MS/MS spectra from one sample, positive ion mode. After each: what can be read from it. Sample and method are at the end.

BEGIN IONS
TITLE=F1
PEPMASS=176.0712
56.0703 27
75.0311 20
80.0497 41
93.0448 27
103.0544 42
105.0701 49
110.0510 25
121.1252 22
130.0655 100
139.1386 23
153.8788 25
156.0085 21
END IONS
Ion C10H10NO2+, likely [M+H]+ of C10H9NO2; structure open. A better scan would help confirm this. Confidence 0.82. CE 90.
Assigned peaks: 130.0655 = C9H8N+; 105.0701 = C8H9+; 103.0544 = C8H7+; 80.0497 = C5H6N+

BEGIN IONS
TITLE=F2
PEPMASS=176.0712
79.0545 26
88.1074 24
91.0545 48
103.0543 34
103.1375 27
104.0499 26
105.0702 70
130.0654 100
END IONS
Ion C10H10NO2+, likely [M+H]+ of C10H9NO2; structure open. Confidence 0.87. CE 90.
Chance of each structure for C10H9NO2 [M+H]+: Indole-3-acetic acid, O=C(O)Cc1c[nH]c2ccccc12 (16%); other (84%)
Assigned peaks: 130.0654 = C9H8N+; 105.0702 = C8H9+; 104.0499 = C7H6N+; 103.0543 = C8H7+; 91.0545 = C7H7+; 79.0545 = C6H7+

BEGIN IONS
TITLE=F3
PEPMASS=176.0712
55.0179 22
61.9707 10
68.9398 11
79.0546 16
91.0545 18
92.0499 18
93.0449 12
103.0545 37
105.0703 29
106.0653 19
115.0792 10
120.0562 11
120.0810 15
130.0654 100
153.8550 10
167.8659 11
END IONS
Ion C10H10NO2+, likely [M+H]+ of C10H9NO2; structure open. Confidence 0.85. CE 90.
Assigned peaks: 130.0654 = C9H8N+; 120.0810 = C8H10N+; 106.0653 = C7H8N+; 105.0703 = C8H9+; 103.0545 = C8H7+; 92.0499 = C6H6N+; 91.0545 = C7H7+; 79.0546 = C6H7+; 55.0179 = C3H3O+

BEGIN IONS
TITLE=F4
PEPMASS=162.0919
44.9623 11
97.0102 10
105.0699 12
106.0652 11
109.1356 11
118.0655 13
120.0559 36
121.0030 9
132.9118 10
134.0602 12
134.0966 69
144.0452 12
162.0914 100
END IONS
Ion C10H12NO+, likely [M+H]+ of C10H11NO; structure open. Confidence 0.74. CE 40.
Assigned peaks: 162.0914 = precursor; 134.0966 = C9H12N+; 134.0602 = C8H8NO+; 118.0655 = C8H8N+; 106.0652 = C7H8N+; 105.0699 = C8H9+

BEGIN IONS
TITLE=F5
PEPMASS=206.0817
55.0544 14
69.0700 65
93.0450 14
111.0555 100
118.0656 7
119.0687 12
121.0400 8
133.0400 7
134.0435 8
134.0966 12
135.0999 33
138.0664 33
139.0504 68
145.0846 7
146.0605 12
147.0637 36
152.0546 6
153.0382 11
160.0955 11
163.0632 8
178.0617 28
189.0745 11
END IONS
Tentative composition C11H12NO3+. A better scan would help confirm this. Some main peaks are unassigned, so the spectrum may be mixed. CE 50.

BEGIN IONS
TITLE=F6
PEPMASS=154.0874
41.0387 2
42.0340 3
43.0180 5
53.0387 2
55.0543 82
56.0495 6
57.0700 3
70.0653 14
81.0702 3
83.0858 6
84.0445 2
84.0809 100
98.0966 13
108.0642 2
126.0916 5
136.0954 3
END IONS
Ion C8H12NO2+, likely [M+H]+ of C8H11NO2; structure open. Confidence 0.75. CE 80.
Assigned peaks: 126.0916 = C7H12NO+; 98.0966 = C6H12N+; 84.0809 = C5H10N+; 83.0858 = C6H11+; 70.0653 = C4H8N+; 56.0495 = C3H6N+; 55.0543 = C4H7+; 43.0180 = C2H3O+

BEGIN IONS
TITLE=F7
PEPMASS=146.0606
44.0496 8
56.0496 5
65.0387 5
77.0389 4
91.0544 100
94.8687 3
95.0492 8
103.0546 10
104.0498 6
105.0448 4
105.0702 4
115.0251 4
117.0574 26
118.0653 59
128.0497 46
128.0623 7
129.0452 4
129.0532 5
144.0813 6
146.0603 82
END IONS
Tentative composition C9H8NO+. Confidence 0.79. CE 80.
Assigned peaks: 146.0603 = precursor; 128.0497 = C9H6N+; 118.0653 = C8H8N+; 117.0574 = C8H7N+•; 104.0498 = C7H6N+; 103.0546 = C8H7+; 91.0544 = C7H7+; 77.0389 = C6H5+; 65.0387 = C5H5+

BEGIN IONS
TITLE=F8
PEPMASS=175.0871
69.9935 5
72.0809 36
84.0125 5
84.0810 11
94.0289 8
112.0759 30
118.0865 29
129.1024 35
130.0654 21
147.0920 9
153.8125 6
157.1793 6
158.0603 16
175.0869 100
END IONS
Tentative composition C10H11N2O+. A better scan would help confirm this. CE 30.

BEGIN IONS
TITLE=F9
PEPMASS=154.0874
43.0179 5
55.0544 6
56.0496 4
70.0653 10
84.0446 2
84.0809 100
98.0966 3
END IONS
The ion is C8H12NO2+. Confidence 0.92. CE 80.
Chance of each structure for C8H13NO3 [M+H-H2O]+: 1-acetylpiperidine-2-carboxylic acid, CC(=O)N1CCCCC1C(=O)O (21%); other (79%)
Assigned peaks: 84.0809 = C5H10N+; 70.0653 = C4H8N+; 56.0496 = C3H6N+; 55.0544 = C4H7+; 43.0179 = C2H3O+

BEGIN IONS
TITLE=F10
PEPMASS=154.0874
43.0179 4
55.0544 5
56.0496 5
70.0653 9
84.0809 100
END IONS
The ion is C8H12NO2+. Confidence 0.92. CE 80.
Chance of each structure for C8H13NO3 [M+H-H2O]+: 1-acetylpiperidine-2-carboxylic acid, CC(=O)N1CCCCC1C(=O)O (21%); other (79%)
Assigned peaks: 84.0809 = C5H10N+; 70.0653 = C4H8N+; 56.0496 = C3H6N+; 55.0544 = C4H7+; 43.0179 = C2H3O+

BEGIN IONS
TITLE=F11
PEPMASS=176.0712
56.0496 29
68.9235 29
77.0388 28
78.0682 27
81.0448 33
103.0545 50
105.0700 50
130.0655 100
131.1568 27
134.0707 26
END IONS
Ion C10H10NO2+, likely [M+H]+ of C10H9NO2; structure open. A better scan would help confirm this. Confidence 0.81. CE 90.
Chance of each structure for C10H9NO2 [M+H]+: Indole-3-acetic acid, O=C(O)Cc1c[nH]c2ccccc12 (13%); other (87%)
Assigned peaks: 130.0655 = C9H8N+; 105.0700 = C8H9+; 103.0545 = C8H7+; 77.0388 = C6H5+; 56.0496 = C3H6N+

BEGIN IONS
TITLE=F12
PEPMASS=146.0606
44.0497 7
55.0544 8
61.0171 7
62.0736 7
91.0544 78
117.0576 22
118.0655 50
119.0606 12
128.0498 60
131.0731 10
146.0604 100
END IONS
Tentative composition C9H8NO+. Confidence 0.79. CE 80.
Assigned peaks: 146.0604 = precursor; 128.0498 = C9H6N+; 118.0655 = C8H8N+; 117.0576 = C8H7N+•; 91.0544 = C7H7+

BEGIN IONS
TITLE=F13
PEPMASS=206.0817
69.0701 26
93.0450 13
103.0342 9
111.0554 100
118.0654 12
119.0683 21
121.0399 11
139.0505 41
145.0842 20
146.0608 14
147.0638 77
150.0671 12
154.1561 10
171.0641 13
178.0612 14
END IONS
Tentative composition C11H12NO3+. A better scan would help confirm this. Some main peaks are unassigned, so the spectrum may be mixed. CE 50.

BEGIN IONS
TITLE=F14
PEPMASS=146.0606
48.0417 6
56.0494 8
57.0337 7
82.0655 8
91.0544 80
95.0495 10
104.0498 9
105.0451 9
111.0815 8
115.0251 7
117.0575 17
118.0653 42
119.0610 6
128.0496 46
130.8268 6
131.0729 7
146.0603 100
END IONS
Tentative composition C9H8NO+. Confidence 0.79. CE 80.
Assigned peaks: 146.0603 = precursor; 128.0496 = C9H6N+; 118.0653 = C8H8N+; 117.0575 = C8H7N+•; 104.0498 = C7H6N+; 91.0544 = C7H7+; 57.0337 = C3H5O+

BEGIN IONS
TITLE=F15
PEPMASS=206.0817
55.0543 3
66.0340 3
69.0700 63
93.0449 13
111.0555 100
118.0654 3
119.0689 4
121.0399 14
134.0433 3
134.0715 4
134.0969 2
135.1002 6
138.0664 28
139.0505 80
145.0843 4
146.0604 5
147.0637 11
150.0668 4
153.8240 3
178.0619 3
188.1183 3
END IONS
Tentative composition C11H12NO3+. A better scan would help confirm this. Some main peaks are unassigned, so the spectrum may be mixed. CE 50.

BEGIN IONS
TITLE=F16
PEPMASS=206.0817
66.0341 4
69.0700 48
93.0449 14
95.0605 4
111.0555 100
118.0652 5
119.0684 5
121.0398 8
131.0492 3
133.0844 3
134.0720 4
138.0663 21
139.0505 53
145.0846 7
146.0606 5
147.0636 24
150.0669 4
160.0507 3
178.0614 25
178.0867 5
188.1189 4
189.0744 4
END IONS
Tentative composition C11H12NO3+. A better scan would help confirm this. Some main peaks are unassigned, so the spectrum may be mixed. CE 50.

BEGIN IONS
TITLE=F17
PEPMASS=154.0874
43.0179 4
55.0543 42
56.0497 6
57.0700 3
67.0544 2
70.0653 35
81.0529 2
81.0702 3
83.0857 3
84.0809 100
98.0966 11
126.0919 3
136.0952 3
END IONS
Ion C8H12NO2+, likely [M+H]+ of C8H11NO2; structure open. Confidence 0.75. CE 80.
Assigned peaks: 98.0966 = C6H12N+; 84.0809 = C5H10N+; 70.0653 = C4H8N+; 56.0497 = C3H6N+; 55.0543 = C4H7+

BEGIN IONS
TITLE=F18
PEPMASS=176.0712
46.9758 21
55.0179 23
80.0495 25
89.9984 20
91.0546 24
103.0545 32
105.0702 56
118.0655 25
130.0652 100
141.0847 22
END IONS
Ion C10H10NO2+, likely [M+H]+ of C10H9NO2; structure open. Confidence 0.86. CE 90.
Chance of each structure for C10H9NO2 [M+H]+: Indole-3-acetic acid, O=C(O)Cc1c[nH]c2ccccc12 (16%); other (84%)
Assigned peaks: 130.0652 = C9H8N+; 118.0655 = C8H8N+; 105.0702 = C8H9+; 103.0545 = C8H7+; 91.0546 = C7H7+; 80.0495 = C5H6N+; 55.0179 = C3H3O+

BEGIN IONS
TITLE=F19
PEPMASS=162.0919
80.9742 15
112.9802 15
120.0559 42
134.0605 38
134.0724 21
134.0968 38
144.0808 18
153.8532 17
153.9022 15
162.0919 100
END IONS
Ion C10H12NO+, likely [M+H]+ of C10H11NO; structure open. Confidence 0.80. CE 40.
Chance of each structure for C10H11NO [M+H]+: 1-ethyl-3H-indol-2-one, CCN1C(=O)Cc2ccccc21 (12%); 6-methyl-3,7-dihydro-1H-cyclohepta[b]pyrrol-2-one, CC1=CC=C2CC(=O)NC2=CC1 (5%); 5-methylidene-1-[(3E)-penta-1,3-dien-3-yl]pyrrol-2-one, C=CC(=CC)N1C(=C)C=CC1=O (3%); 6-methyl-3,5-dihydro-1H-cyclohepta[b]pyrrol-2-one, CC1=CC=C2NC(=O)CC2=CC1 (3%); 3-azatricyclo[5.2.1.02,6]deca-2(6),4-diene-4-carbaldehyde, O=Cc1cc2c([nH]1)C1CCC2C1 (3%); other (74%)
Assigned peaks: 162.0919 = precursor; 144.0808 = C10H10N+; 134.0968 = C9H12N+; 134.0724 = C9H10O+•; 134.0605 = C8H8NO+

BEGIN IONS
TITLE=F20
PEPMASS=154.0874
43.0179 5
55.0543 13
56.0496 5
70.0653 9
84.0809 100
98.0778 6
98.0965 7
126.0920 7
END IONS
The ion is C8H12NO2+. Confidence 0.92. CE 80.
Chance of each structure for C8H13NO3 [M+H-H2O]+: 1-acetylpiperidine-2-carboxylic acid, CC(=O)N1CCCCC1C(=O)O (21%); other (79%)
Assigned peaks: 126.0920 = C7H12NO+; 98.0965 = C6H12N+; 84.0809 = C5H10N+; 70.0653 = C4H8N+; 56.0496 = C3H6N+; 55.0543 = C4H7+; 43.0179 = C2H3O+

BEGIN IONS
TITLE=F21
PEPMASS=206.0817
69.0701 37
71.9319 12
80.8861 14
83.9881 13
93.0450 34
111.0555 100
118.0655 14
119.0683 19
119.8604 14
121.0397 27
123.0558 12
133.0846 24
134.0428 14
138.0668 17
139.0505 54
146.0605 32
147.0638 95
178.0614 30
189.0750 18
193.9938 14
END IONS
Tentative composition C11H12NO3+. A better scan would help confirm this. Some main peaks are unassigned, so the spectrum may be mixed. CE 50.

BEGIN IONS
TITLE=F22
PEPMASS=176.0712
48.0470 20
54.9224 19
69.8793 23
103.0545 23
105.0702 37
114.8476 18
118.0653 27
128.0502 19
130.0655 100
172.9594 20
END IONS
Ion C10H10NO2+, likely [M+H]+ of C10H9NO2; structure open. A better scan would help confirm this. Confidence 0.84. CE 90.
Chance of each structure for C10H9NO2 [M+H]+: Indole-3-acetic acid, O=C(O)Cc1c[nH]c2ccccc12 (13%); other (87%)
Assigned peaks: 130.0655 = C9H8N+; 128.0502 = C9H6N+; 118.0653 = C8H8N+; 105.0702 = C8H9+; 103.0545 = C8H7+

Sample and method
Sample origin: Bacteroides uniformis
MS platform: Thermo Orbitrap Exploris 480
Strain: strain B1
Medium: tryptic soy broth
Material: culture supernatant
Sample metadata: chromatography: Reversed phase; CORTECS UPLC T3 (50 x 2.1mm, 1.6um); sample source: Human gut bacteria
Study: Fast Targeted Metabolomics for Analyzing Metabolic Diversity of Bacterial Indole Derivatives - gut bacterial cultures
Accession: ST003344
